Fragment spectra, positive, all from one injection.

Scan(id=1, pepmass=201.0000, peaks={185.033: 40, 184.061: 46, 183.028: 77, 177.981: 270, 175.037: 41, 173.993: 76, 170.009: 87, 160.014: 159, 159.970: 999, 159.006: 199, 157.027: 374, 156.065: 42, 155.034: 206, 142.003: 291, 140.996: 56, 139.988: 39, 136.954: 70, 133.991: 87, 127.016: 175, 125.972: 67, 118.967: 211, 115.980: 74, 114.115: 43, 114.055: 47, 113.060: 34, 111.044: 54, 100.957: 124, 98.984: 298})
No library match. No confident formula. Eluted at 2.7 min.

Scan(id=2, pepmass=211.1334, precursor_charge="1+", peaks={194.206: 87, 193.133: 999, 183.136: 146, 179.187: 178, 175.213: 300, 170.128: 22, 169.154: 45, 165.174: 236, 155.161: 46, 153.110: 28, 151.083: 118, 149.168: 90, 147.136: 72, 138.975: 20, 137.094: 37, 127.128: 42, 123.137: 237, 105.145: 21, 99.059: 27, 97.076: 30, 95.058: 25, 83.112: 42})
Ion formula probably C12H19O3+. A better scan would help confirm this. Some main peaks are unassigned, so the spectrum may be mixed. Eluted at 5.6 min.

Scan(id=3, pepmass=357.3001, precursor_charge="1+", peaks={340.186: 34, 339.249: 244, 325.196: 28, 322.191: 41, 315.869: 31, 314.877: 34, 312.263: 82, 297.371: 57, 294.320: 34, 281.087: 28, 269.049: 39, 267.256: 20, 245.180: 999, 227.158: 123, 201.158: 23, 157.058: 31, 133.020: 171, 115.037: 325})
Ion formula probably C21H41O4+. Some main peaks are unassigned, so the spectrum may be mixed. Eluted at 7.7 min.

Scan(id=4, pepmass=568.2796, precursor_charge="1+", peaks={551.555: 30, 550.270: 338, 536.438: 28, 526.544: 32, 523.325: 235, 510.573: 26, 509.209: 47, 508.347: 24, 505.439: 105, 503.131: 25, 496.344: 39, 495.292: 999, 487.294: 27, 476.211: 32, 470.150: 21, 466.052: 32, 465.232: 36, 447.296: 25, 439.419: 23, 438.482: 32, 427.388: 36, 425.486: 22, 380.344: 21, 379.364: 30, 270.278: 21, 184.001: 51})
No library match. Ranked ion formulas (unconfirmed): C32H43NO6P+, score 0.18. Neutral losses: H2O to 550.270. Eluted at 8.7 min.

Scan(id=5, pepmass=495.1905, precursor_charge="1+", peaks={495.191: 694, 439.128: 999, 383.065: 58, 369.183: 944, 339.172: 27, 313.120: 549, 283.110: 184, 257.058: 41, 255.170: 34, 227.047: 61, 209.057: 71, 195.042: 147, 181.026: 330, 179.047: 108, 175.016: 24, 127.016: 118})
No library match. Ranked ion formulas (unconfirmed): C21H37O9P2+, score 0.61. If right, neutral C21H36O9P2, [M+H]+. Under C21H37O9P2+: assigned ions: 439.128 C17H29O9P2+, 383.065 C13H21O9P2+, 369.183 C19H30O5P+, 313.120 C15H22O5P+, 283.110 C14H20O4P+, 257.058 C11H14O5P+, 227.047 C10H12O4P+, 209.057 C7H14O5P+, 195.042 C6H12O5P+, 181.026 C5H10O5P+, 179.047 C6H12O4P+, 127.016 C2H8O4P+. Neutral losses: C4H8 to 439.128. Eluted at 9.3 min.

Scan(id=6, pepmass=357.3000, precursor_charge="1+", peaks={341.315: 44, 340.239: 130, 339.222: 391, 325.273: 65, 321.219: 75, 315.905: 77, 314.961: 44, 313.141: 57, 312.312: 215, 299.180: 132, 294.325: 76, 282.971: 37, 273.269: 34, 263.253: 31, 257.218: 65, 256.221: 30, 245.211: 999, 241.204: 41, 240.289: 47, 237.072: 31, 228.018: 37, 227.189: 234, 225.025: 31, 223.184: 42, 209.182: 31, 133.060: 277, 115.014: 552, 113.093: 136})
Ion formula probably C21H41O4+. Some main peaks are unassigned, so the spectrum may be mixed. Eluted at 9.9 min.

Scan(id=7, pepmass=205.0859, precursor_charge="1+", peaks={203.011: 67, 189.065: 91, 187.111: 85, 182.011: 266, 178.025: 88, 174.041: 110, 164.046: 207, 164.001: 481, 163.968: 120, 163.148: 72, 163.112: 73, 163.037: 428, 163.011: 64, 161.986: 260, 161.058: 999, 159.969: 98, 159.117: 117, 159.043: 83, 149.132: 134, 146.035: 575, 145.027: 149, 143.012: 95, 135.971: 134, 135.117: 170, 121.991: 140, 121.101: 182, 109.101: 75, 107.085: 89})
Ion formula probably C12H13O3+. This spectrum alone may not be enough to confirm it. Eluted at 13.1 min.

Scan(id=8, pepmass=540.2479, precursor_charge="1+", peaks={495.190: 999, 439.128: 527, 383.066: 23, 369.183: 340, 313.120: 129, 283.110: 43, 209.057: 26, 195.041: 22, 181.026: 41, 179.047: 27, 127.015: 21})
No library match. Ranked ion formulas (unconfirmed): C23H44NO9P2+, score 0.34; C28H40NNaO6P+, score 0.11. Neutral losses: C2H7N to 495.190. Eluted at 14.8 min.

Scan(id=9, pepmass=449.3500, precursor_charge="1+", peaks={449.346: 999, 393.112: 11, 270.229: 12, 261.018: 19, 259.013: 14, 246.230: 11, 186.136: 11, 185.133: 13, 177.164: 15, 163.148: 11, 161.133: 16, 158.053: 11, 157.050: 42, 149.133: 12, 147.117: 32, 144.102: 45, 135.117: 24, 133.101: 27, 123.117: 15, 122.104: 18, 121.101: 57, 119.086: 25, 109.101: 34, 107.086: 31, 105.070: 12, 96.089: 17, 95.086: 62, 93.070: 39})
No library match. No confident formula. By mass alone: 163.148 C12H19+, 161.133 C12H17+, 149.133 C11H17+, 147.117 C11H15+, 144.102 C7H14NO2+, 135.117 C10H15+, 133.101 C10H13+, 123.117 C9H15+, 121.101 C9H13+, 119.086 C9H11+, 109.101 C8H13+, 107.086 C8H11+, 105.070 C8H9+, 95.086 C7H11+, 93.070 C7H9+. Eluted at 15.6 min.

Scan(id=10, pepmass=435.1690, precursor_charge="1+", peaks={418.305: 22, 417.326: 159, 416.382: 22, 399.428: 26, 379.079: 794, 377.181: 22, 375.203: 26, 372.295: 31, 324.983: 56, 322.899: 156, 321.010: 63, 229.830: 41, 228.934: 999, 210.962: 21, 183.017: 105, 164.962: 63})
Ion formula probably C19H33O7P2+. A better scan would help confirm this. Some main peaks are unassigned, so the spectrum may be mixed. Eluted at 18.8 min.

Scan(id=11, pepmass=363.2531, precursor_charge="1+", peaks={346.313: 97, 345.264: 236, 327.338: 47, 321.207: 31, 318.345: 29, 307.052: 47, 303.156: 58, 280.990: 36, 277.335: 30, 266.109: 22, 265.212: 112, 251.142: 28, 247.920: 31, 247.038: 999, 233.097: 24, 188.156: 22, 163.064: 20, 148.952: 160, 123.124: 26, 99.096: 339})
The ion is C22H35O4+. A better scan would help confirm this. Some main peaks are unassigned, so the spectrum may be mixed. Eluted at 27.4 min.

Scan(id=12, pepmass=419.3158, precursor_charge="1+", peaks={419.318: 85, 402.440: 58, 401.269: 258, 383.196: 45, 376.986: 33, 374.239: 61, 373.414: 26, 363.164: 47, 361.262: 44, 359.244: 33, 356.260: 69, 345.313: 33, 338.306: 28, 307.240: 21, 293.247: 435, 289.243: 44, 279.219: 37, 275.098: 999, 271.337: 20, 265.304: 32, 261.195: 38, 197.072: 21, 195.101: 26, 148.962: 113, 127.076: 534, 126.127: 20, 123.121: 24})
Ion formula probably C26H43O4+. Some main peaks are unassigned, so the spectrum may be mixed. Eluted at 33.4 min.

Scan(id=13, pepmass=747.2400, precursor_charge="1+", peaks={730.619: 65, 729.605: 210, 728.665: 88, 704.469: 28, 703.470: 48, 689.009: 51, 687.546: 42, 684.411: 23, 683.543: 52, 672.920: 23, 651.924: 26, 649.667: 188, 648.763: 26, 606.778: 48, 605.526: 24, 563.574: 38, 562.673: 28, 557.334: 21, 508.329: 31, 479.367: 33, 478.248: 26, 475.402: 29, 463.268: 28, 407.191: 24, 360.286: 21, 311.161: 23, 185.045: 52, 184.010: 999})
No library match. Ranked ion formulas (unconfirmed): C26H43N4O21+, score 0.09. Eluted at 34.8 min.

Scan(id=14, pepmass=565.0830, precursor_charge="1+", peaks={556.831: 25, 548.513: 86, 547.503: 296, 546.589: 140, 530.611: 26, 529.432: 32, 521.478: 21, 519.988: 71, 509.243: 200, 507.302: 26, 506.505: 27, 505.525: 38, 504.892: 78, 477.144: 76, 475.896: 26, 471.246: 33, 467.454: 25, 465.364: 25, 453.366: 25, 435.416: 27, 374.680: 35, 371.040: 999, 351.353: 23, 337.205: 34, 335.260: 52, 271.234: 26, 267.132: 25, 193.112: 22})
[M+H]+ of C16H26N2O16P2; a weak lead is dTDP-D-glucose, Cc1cn(C2CC(O)C(COP(=O)(O)OP(=O)(O)OC3OC(CO)C(O)C(O)C3O)O2)c(=O)[nH]c1=O or something close to it. A better scan would help confirm this. Confidence 0.54. Eluted at 37.6 min.
Ranked candidates for C16H26N2O16P2 [M+H]+: dTDP-D-glucose, Cc1cn(C2CC(O)C(COP(=O)(O)OP(=O)(O)OC3OC(CO)C(O)C(O)C3O)O2)c(=O)[nH]c1=O: 0.54; not listed: 0.46

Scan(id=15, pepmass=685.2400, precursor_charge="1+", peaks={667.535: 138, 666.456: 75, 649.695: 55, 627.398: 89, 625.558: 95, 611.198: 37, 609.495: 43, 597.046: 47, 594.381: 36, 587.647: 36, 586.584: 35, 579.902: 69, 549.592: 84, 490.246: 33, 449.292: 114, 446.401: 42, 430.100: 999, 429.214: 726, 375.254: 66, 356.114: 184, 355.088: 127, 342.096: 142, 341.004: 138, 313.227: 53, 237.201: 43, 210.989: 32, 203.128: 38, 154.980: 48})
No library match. Ranked ion formulas (unconfirmed): C32H42N2NaO11S+, score 0.14. Eluted at 39.0 min.

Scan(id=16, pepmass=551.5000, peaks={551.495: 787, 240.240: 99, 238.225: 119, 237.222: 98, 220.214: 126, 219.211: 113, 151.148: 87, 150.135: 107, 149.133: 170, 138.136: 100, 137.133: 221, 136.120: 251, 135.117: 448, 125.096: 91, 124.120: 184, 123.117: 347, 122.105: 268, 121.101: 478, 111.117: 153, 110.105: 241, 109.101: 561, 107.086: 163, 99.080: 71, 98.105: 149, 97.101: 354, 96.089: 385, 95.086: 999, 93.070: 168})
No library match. No confident formula. By mass alone: 151.148 C11H19+, 149.133 C11H17+, 137.133 C10H17+, 135.117 C10H15+, 125.096 C8H13O+, 123.117 C9H15+, 121.101 C9H13+, 111.117 C8H15+, 109.101 C8H13+, 107.086 C8H11+, 99.080 C6H11O+, 97.101 C7H13+, 95.086 C7H11+, 93.070 C7H9+. Eluted at 41.0 min.

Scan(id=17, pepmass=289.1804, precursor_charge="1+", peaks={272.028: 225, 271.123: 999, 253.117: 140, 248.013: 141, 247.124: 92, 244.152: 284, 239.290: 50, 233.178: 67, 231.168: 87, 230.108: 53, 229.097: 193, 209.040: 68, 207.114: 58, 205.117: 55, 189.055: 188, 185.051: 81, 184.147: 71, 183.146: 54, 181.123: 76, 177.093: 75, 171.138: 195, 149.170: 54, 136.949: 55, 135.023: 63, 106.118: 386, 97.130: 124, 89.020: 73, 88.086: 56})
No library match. No confident formula. By mass alone: 171.138 C10H19O2+, 88.086 C3H10N3+. Eluted at 41.7 min.

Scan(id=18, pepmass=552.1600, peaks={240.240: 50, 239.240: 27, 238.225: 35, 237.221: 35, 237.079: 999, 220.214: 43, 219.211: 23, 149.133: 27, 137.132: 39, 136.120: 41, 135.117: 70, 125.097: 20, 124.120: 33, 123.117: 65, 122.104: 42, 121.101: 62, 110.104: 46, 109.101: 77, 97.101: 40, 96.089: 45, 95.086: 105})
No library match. No confident formula. By mass alone: 135.117 C10H15+, 123.117 C9H15+, 121.101 C9H13+, 109.101 C8H13+, 95.086 C7H11+. Eluted at 42.0 min.

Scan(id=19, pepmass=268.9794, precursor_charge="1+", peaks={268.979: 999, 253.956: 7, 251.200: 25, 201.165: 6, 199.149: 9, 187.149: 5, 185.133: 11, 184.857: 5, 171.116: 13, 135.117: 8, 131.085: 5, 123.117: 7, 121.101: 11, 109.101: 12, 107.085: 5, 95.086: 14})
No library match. No confident formula. Eluted at 47.7 min.

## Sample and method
Sample origin: Mus musculus
Acquired on: LTQ Orbitrap Velos
Preparation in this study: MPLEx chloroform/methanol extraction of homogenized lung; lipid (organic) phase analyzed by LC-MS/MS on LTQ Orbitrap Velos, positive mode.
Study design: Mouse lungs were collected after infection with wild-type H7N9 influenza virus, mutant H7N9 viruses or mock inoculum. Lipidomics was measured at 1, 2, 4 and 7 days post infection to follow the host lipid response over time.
Material: lung
Method: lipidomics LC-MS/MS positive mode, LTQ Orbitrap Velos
Time: 7 days
Project: Mouse lung lipidome response to a wild type infectious clone of H7N9 Influenza virus and mutants
